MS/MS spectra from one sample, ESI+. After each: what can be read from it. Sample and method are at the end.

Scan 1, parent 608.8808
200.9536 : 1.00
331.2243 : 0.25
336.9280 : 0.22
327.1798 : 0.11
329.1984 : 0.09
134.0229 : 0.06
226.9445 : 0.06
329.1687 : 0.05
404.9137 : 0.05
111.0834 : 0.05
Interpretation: Likely inorganic or metal-containing ion. This scan alone may not settle the call. Retention time: 9.4 min.

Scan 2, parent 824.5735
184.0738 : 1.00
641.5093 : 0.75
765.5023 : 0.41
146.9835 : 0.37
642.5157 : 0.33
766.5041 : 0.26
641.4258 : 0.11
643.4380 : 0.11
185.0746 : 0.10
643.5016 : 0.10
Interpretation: Tentative composition C44H84NNaO9P+. Retention time: 8.9 min.
Peaks: 641.4258: C35H62O8P+ loss of C9H22NNaO; 765.5023: C41H75NaO9P+ loss of C3H9N; 766.5041: C40H74NNaO9P+ loss of C4H10

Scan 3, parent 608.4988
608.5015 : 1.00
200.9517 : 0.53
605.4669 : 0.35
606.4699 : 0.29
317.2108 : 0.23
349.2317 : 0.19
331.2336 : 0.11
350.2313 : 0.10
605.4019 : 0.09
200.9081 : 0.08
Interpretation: Likely inorganic or metal-containing ion. This scan alone may not settle the call. Retention time: 9.0 min.

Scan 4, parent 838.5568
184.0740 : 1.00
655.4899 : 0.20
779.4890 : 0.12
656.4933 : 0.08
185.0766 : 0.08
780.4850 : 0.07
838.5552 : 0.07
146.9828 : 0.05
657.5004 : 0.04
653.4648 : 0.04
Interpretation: Tentative composition C46H81NO10P+. Likely class: Glycerophospholipids. This scan alone may not settle the call. Retention time: 7.7 min.
Peaks: 184.0740: C5H15NO4P+; 779.4890: C43H72O10P+ loss of C3H9N; 780.4850: C42H71NO10P+ loss of C4H10; 838.5552: precursor

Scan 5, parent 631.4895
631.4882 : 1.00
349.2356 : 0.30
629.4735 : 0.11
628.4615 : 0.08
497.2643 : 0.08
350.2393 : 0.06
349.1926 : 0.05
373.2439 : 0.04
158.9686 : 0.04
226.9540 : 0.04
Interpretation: Ion formula C37H68NaO6+; adduct and structure open. This scan alone may not settle the call. Retention time: 9.1 min.

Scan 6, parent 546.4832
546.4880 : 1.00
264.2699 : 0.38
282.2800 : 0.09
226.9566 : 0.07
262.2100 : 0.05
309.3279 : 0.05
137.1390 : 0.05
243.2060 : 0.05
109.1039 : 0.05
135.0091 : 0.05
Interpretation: Tentatively the lipid Cer 33:1;O2 (C33H65NO3, [M+Na]+). This scan alone may not settle the call. Retention time: 9.2 min.
Peaks: 282.2800: C18H36NO+; 546.4880: precursor

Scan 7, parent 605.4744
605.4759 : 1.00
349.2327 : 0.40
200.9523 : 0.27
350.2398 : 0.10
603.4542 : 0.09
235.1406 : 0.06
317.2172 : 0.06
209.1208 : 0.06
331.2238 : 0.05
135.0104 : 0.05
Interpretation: Tentative composition C37H65O6+. This scan alone may not settle the call. Retention time: 9.0 min.

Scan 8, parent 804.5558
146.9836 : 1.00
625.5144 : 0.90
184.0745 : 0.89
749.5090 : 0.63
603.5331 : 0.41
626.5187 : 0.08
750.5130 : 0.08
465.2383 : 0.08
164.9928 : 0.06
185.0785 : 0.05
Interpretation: Tentative composition C44H80NNaO8P+. Likely class: Glycerophospholipids. Retention time: 8.6 min.
Peaks: 164.9928: C2H7NaO5P+

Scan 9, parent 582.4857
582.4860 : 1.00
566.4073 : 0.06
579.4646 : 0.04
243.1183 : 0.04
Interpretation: Tentative composition C38H64NO3+. This scan alone may not settle the call. Retention time: 8.9 min.

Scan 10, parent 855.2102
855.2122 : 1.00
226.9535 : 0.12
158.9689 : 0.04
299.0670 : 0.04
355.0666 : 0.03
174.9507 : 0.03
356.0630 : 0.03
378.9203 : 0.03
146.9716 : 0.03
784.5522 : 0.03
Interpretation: Tentative composition C42H40NaO18+. This scan alone may not settle the call. Retention time: 9.3 min.

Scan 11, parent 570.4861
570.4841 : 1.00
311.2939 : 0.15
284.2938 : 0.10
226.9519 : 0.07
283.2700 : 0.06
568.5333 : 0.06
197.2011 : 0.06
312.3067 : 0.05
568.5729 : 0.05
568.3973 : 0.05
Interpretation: Tentative composition C35H65NNaO3+. Another ion of the same compound would help confirm this. Retention time: 8.9 min.

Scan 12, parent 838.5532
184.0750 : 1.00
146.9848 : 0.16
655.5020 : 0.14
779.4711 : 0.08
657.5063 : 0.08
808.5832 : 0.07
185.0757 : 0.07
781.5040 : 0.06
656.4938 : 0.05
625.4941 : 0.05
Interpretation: Tentative composition C46H81NO10P+. Likely class: Glycerophospholipids. Retention time: 8.6 min.
Peaks: 146.9848: C4H4O4P+; 781.5040: C43H74O10P+ loss of C3H7N

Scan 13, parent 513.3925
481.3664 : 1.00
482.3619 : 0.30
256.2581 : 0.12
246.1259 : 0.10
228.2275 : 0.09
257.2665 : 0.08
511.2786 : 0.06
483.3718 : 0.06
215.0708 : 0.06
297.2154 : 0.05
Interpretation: Tentative composition C28H53N2O6+. This scan alone may not settle the call. Retention time: 9.3 min.
Peaks: 215.0708: C13H11O3+; 297.2154: C16H29N2O3+; 481.3664: C27H49N2O5+ loss of CH4O

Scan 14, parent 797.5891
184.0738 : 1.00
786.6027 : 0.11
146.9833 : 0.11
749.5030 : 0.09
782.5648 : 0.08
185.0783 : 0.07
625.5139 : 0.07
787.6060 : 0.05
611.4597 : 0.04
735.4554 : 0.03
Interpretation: Tentative composition C45H83NO8P+. Retention time: 8.5 min.

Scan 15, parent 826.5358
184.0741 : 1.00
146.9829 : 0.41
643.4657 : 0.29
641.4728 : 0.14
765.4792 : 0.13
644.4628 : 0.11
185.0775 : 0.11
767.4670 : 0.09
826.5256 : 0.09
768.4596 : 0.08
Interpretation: Tentatively the lipid PC 40:9;O (C48H78NO9P, [M+H-H2O]+). This scan alone may not settle the call. Retention time: 8.6 min.
Peaks: 184.0741: C5H15NO4P+; 767.4670: C45H68O8P+ loss of C3H9N; 768.4596: C44H67NO8P+ loss of C4H10

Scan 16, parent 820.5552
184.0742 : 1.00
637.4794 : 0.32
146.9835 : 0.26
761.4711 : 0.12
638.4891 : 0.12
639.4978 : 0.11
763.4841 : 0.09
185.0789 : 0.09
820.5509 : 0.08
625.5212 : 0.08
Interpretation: Tentatively the lipid PC 38:7;O (C46H78NO9P, [M+H]+). This scan alone may not settle the call. Retention time: 8.6 min.
Peaks: 146.9835: C4H4O4P+; 184.0742: C5H15NO4P+; 761.4711: C43H70O9P+ loss of C3H9N; 820.5509: precursor

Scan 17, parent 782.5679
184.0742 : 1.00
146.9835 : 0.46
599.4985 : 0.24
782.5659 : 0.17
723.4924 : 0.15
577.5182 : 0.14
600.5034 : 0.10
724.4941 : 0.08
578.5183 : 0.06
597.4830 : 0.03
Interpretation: Tentative composition C42H82NNaO8P+. Retention time: 7.3 min.
Peaks: 723.4924: C39H73NaO8P+ loss of C3H9N; 724.4941: C38H72NNaO8P+ loss of C4H10; 782.5659: precursor

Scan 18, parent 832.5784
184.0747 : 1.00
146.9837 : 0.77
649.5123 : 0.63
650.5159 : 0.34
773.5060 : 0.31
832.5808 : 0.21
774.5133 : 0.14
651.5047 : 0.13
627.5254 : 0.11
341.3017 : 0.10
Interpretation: Tentative composition C46H84NNaO8P+. Likely class: Glycerophospholipids. Retention time: 8.6 min.
Peaks: 773.5060: C43H75NaO8P+ loss of C3H9N; 774.5133: C42H74NNaO8P+ loss of C4H10; 832.5808: precursor

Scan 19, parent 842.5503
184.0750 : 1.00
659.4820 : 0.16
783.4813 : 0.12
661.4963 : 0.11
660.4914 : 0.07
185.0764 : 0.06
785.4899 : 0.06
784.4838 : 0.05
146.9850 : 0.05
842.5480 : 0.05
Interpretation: Tentative composition C43H82NNaO11P+. Likely class: Glycerophospholipids. Retention time: 7.4 min.
Peaks: 146.9850: C4H4O4P+; 783.4813: C40H73NaO11P+ loss of C3H9N; 785.4899: C40H75NaO11P+ loss of C3H7N; 842.5480: precursor

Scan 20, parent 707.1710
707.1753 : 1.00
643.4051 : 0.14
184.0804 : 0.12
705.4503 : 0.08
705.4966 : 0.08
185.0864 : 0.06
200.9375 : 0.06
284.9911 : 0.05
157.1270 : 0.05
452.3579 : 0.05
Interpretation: Likely siloxane background ion. This scan alone may not settle the call. Retention time: 8.6 min.

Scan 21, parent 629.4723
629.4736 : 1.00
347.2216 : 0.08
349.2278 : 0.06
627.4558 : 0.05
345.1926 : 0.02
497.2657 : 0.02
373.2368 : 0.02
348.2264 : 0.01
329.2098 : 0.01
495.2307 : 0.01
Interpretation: Tentative composition C37H66NaO6+. This scan alone may not settle the call. Retention time: 9.2 min.

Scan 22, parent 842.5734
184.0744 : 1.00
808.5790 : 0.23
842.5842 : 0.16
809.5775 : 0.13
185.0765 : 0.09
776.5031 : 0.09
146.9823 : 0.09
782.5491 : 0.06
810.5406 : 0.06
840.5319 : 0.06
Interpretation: Tentative composition C47H82NNaO8P+. This scan alone may not settle the call. Retention time: 8.6 min.
Peaks: 146.9823: C2H5NaO4P+; 782.5491: C45H78NNaO6P+ loss of C2H4O2; 810.5406: C46H78NNaO7P+ loss of CH4O

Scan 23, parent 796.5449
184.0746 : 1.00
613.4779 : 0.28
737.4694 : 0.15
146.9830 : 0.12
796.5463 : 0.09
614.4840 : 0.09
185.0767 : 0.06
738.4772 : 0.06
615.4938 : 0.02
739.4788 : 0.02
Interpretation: Tentative composition C42H80NNaO9P+. Likely class: Glycerophospholipids. Retention time: 8.0 min.
Peaks: 146.9830: C2H5NaO4P+; 737.4694: C39H71NaO9P+ loss of C3H9N; 738.4772: C38H70NNaO9P+ loss of C4H10; 796.5463: precursor

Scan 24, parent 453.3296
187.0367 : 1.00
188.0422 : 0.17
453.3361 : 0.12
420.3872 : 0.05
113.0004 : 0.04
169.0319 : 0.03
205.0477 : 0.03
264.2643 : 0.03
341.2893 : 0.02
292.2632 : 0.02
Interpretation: Tentative composition C28H46NaO3+. Retention time: 9.0 min.
Peaks: 187.0367: C9H8NaO3+; 453.3361: precursor
Candidates for C28H46O3 [M+Na]+, with the chance of each: Cc1c(O)cc2c(c1C=O)OC(C)(CCCC(C)CCCC(C)CCCC(C)C)CC2 (0.11); Cc1cc(O)c(C=O)c2c1OC(C)(CCCC(C)CCCC(C)CCCC(C)C)CC2 (0.10); CC(=O)c1c(O)ccc2c1OC(C)(CCCC(C)CCCC(C)CCCC(C)C)CC2 (0.06); CC(=O)c1cc2c(cc1O)OC(C)(CCCC(C)CCCC(C)CCCC(C)C)CC2 (0.04); none of these (0.69)

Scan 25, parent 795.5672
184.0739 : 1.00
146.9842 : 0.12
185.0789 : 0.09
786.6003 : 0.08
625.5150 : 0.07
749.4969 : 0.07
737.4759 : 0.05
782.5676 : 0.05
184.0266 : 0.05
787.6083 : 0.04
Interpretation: Tentatively the lipid SM 38:2;O2 (C43H85N2O6P, [M+K]+). Retention time: 8.7 min.

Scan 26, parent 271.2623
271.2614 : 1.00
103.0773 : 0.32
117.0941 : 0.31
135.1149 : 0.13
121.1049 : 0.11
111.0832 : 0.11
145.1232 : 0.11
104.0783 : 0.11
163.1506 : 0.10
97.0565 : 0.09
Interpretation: [M+H]+ of C17H34O2; a weak lead is Methyl hexadecanoate, CCCCCCCCCCCCCCCC(=O)OC or something close to it. Retention time: 8.3 min.

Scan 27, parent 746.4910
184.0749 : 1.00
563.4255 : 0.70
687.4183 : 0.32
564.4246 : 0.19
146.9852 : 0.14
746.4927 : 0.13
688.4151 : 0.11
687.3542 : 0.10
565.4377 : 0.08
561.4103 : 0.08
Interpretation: Tentative composition C37H74NNaO10P+. Retention time: 7.6 min.
Peaks: 146.9852: C4H4O4P+; 564.4246: C31H59NNaO6+ loss of C6H15O4P; 687.4183: C34H65NaO10P+ loss of C3H9N; 688.4151: C33H64NNaO10P+ loss of C4H10; 746.4927: precursor

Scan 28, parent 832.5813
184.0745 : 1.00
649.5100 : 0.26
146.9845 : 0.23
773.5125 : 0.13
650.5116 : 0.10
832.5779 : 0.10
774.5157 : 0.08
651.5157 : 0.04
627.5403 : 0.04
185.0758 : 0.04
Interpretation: Tentative composition C46H84NNaO8P+. Likely class: Glycerophospholipids. Retention time: 8.1 min.
Peaks: 146.9845: C4H4O4P+; 773.5125: C43H75NaO8P+ loss of C3H9N; 774.5157: C42H74NNaO8P+ loss of C4H10; 832.5779: precursor

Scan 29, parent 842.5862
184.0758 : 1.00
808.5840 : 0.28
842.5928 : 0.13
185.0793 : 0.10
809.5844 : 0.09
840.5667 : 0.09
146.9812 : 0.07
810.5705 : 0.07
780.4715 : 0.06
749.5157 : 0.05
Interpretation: Likely the lipid PC 38:4;O2 (C46H84NO10P, [M+H]+). Retention time: 8.5 min.
Peaks: 810.5705: C45H81NO9P+ loss of CH4O; 842.5928: precursor

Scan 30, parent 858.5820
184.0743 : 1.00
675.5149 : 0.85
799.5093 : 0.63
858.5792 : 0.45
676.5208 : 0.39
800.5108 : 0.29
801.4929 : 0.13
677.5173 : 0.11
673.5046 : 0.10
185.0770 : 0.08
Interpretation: Ion C46H85NO11P+, likely [M+H]+ of C46H84NO11P; structure open. This scan alone may not settle the call. Retention time: 7.3 min.
Peaks: 184.0743: C5H15NO4P+; 799.5093: C43H76O11P+ loss of C3H9N; 858.5792: precursor

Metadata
Source given for the study: animalia
Mass spectrometer: maXis
Preparation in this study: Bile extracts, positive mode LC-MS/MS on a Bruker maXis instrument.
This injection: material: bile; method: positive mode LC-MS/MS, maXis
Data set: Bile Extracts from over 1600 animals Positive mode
